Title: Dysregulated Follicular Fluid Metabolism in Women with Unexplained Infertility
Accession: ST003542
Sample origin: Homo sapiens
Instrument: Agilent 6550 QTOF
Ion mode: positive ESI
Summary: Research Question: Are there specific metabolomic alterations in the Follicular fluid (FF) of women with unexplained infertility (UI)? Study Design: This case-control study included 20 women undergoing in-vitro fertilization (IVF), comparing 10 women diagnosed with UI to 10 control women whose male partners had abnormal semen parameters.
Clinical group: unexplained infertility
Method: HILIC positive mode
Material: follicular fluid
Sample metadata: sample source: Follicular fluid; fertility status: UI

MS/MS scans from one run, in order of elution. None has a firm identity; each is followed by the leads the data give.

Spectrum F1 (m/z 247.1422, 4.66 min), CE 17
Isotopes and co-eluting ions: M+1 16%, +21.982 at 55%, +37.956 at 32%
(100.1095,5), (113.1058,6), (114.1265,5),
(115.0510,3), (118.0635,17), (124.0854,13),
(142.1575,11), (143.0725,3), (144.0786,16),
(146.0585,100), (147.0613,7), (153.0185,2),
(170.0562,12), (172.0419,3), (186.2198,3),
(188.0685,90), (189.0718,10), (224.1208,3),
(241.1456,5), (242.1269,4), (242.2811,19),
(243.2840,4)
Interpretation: The ion is C14H19N2O2+. Likely class: Carboxylic acids and derivatives. This scan alone may not settle the call. Estimated probability 0.98.
Peaks: 188.0685 = C11H10NO2+ | 146.0585 = C9H8NO+ | 144.0786 = C10H10N+ | 118.0635 = C8H8N+ | 113.1058 = C6H13N2+

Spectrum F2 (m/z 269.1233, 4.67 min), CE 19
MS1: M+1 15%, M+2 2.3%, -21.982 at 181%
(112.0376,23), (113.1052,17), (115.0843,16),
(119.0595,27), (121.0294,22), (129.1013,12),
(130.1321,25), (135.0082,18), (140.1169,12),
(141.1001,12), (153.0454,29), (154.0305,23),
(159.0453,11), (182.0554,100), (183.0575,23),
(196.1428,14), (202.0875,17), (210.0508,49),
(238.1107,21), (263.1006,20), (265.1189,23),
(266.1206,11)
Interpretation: The ion is C14H18N2NaO2+. Another ion of the same compound would help confirm this.

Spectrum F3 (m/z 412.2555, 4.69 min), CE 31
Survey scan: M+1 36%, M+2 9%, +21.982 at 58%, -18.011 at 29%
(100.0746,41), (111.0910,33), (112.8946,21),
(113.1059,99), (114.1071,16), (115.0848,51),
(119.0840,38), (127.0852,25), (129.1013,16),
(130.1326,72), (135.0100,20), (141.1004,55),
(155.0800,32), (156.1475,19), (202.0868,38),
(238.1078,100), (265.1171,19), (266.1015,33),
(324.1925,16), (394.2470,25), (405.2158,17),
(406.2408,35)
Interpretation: Ranked ion formulas (unconfirmed): C24H34N3O3+ (score 0.49, explains 76%). Small ions: 156.1475 C8H18N3+, 130.1326 C6H16N3+, 119.0840 C9H11+, 115.0848 C5H11N2O+, 113.1059 C6H13N2+, 111.0910 C6H11N2+.

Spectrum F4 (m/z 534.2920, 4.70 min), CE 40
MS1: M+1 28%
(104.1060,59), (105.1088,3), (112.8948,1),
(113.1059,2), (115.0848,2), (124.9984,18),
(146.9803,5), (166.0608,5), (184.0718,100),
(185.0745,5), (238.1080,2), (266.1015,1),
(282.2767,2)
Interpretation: A weak lead: LPC 16:0, C24H50NO7P, [M+K]+. Estimated probability 0.54.
Peaks: 104.1060 = C5H14NO+

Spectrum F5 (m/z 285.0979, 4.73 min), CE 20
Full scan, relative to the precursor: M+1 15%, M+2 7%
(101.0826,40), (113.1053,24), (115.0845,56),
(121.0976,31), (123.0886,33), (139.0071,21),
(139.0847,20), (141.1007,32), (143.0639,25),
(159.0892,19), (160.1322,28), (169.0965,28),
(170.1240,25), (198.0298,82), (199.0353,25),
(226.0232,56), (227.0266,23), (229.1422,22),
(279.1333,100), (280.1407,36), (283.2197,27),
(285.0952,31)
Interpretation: Ion formula probably C14H18KN2O2+. Another ion of the same compound would help confirm this. Some main peaks are unassigned, so the spectrum may be mixed.

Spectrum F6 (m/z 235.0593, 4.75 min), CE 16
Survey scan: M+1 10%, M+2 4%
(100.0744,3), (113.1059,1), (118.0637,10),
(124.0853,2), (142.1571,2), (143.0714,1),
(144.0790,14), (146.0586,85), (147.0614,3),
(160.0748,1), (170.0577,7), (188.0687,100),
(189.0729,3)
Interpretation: Small ions: 144.0790 C10H10N+.

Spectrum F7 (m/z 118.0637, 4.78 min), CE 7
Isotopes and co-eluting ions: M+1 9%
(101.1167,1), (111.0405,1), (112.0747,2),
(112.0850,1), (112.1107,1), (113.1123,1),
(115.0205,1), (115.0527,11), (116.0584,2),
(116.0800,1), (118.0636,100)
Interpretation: Ion formula probably C8H8N+. May be an in-source fragment.

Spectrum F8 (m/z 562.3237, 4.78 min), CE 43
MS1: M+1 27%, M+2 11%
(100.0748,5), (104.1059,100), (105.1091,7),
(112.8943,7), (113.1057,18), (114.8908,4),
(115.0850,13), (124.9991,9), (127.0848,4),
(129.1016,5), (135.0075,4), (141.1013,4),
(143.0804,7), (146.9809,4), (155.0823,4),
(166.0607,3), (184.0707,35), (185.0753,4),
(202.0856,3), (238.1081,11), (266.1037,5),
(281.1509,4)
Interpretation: A weak lead: LPC 18:0, C26H54NO7P, [M+K]+. Another ion of the same compound would help confirm this. Estimated probability 0.60.
Peaks: 184.0707 = C5H15NO4P+ | 104.1059 = C5H14NO+ | 100.0748 = C5H10NO+

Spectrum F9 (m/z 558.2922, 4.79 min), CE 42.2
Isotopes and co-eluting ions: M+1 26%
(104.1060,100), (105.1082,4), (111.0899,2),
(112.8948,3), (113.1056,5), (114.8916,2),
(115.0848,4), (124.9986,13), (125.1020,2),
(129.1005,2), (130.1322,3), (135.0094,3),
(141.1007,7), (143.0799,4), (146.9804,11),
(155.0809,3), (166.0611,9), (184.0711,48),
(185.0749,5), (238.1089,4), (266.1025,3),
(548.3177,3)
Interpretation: Ion formula probably C26H50KNO7P+. Estimated probability 0.54.
Peaks: 104.1060 = C5H14NO+

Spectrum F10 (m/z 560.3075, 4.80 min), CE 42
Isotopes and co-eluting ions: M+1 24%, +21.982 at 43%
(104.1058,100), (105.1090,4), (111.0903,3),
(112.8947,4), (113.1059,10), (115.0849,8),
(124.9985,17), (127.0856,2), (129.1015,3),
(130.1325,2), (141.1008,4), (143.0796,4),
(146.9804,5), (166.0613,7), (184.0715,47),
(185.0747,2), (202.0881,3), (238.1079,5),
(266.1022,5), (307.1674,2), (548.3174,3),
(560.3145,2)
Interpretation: Likely the lipid LPC 18:1 (C26H52NO7P, [M+K]+). Another ion of the same compound would help confirm this. Estimated probability 0.77.
Peaks: 104.1058 = C5H14NO+

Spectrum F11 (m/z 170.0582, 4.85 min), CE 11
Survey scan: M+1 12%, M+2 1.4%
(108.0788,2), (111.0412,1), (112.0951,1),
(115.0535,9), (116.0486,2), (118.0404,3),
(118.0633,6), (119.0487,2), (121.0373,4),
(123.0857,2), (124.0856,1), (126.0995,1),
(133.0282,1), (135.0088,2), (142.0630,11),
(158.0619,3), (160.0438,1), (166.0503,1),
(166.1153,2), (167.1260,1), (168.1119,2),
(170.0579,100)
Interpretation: Ion formula probably C11H8NO+.

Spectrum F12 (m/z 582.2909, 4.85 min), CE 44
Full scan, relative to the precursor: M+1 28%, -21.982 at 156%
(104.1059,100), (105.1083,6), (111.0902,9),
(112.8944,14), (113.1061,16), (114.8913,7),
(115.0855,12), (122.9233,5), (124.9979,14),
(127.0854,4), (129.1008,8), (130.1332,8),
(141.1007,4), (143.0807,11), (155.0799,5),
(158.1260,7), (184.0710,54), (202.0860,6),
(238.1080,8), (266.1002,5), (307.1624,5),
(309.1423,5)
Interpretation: Likely the lipid LPC 20:4 (C28H50NO7P, [M+K]+). Another ion of the same compound would help confirm this. Estimated probability 0.74.
Peaks: 104.1059 = C5H14NO+

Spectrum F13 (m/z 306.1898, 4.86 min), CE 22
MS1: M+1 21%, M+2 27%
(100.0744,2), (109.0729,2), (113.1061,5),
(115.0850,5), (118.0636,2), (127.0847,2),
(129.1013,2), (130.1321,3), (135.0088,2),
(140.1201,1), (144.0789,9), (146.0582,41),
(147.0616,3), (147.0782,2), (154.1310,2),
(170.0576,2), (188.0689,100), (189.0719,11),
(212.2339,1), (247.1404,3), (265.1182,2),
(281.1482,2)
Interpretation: Ranked ion formulas (unconfirmed): C15H24N5O2+ (score 0.23, explains 73%). Small ions: 113.1061 C6H13N2+.

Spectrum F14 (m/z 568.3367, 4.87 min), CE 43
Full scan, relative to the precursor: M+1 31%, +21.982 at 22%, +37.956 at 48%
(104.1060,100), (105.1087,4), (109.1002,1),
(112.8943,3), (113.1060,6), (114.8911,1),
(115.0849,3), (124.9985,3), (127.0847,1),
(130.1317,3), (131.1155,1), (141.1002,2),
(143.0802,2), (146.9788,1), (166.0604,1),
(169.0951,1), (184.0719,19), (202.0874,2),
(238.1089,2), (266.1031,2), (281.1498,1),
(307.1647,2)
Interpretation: Ion C30H51NO7P+, likely [M+H]+ of C30H50NO7P; structure open. Likely class: Glycerophospholipids. Estimated probability 0.80.
Peaks: 184.0719 = C5H15NO4P+ | 104.1060 = C5H14NO+

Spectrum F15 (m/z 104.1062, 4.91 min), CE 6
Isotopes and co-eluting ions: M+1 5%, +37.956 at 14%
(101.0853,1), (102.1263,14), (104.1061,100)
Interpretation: Ion formula probably C5H14NO+. May be an in-source fragment.

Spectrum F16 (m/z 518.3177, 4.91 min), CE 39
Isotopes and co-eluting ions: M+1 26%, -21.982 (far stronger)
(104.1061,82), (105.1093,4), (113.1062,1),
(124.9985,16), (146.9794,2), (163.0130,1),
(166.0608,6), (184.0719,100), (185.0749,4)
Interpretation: Ion C26H49NO7P+, likely [M+H]+ of C26H48NO7P; structure open. Likely class: Glycerophospholipids. Estimated probability 0.89.
Peaks: 184.0719 = C5H15NO4P+ | 166.0608 = C5H13NO3P+ | 124.9985 = C2H6O4P+ | 104.1061 = C5H14NO+

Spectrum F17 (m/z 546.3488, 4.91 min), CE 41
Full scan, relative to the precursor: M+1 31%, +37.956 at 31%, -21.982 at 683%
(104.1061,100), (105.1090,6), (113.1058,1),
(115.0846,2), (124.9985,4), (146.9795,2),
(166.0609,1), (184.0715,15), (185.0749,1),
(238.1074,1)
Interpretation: A weak lead: LPC 18:0 or its isomer PC O-18:0, C26H54NO7P, [M+Na]+. Estimated probability 0.65.
Peaks: 104.1061 = C5H14NO+

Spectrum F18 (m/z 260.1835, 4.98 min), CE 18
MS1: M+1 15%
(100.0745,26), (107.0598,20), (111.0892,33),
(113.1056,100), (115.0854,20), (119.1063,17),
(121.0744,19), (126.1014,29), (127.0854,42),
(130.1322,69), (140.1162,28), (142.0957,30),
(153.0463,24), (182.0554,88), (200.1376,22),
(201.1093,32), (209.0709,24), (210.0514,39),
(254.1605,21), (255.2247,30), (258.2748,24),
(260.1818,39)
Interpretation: Mass differences fit C3H9N to 201.1093. Small ions: 140.1162 C7H14N3+, 130.1322 C6H16N3+, 126.1014 C6H12N3+, 121.0744 C7H9N2+, 119.1063 C6H15O2+, 113.1056 C6H13N2+, 107.0598 C6H7N2+.

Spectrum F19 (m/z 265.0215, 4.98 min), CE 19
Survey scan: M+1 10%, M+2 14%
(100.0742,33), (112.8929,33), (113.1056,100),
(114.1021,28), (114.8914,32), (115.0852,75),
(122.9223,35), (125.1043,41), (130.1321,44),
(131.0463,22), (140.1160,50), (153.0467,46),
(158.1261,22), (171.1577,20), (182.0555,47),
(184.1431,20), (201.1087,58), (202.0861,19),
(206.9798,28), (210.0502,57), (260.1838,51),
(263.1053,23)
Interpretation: Unassigned.

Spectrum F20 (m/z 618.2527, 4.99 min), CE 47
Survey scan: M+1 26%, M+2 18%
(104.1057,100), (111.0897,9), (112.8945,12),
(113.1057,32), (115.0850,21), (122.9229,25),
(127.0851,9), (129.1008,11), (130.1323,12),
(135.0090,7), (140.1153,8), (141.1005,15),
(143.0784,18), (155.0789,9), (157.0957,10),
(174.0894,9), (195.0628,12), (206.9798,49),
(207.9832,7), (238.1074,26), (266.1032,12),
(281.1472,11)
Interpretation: Small ions: 130.1323 C6H16N3+, 115.0850 C5H11N2O+, 113.1057 C6H13N2+, 104.1057 C5H14NO+. Possible markers: 104.1057 (choline).

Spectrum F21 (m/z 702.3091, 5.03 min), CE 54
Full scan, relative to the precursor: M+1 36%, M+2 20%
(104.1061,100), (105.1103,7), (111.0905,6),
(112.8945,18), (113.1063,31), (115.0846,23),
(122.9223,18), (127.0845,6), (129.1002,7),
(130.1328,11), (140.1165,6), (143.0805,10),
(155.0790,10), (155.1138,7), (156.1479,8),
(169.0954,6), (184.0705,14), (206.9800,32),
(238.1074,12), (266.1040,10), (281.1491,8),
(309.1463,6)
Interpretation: Small ions: 156.1479 C8H18N3+, 143.0805 C6H11N2O2+, 140.1165 C7H14N3+, 130.1328 C6H16N3+, 113.1063 C6H13N2+, 111.0905 C6H11N2+, 104.1061 C5H14NO+. Possible markers: 104.1061 (choline).

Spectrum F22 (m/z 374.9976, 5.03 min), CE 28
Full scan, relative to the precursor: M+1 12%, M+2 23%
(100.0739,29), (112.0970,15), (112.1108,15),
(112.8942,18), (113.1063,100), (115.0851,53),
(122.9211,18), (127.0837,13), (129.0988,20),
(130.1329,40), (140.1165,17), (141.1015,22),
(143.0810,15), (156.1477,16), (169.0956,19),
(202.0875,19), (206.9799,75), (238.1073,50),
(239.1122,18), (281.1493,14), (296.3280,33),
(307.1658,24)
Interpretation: Ion formula probably C15H10F2KN2O3S+. Another ion of the same compound would help confirm this. Some main peaks are unassigned, so the spectrum may be mixed.
